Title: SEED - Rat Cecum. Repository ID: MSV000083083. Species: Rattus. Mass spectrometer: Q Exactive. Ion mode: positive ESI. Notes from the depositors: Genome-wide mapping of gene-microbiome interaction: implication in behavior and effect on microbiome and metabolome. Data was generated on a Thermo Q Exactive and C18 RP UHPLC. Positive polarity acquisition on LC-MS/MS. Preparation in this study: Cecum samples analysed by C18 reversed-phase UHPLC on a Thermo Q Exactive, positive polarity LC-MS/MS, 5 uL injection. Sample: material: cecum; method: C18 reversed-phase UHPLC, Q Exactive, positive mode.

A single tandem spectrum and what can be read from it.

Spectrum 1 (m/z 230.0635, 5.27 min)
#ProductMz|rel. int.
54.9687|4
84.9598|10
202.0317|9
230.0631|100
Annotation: Tentative composition C13H12NOS+. This scan alone may not settle the call.
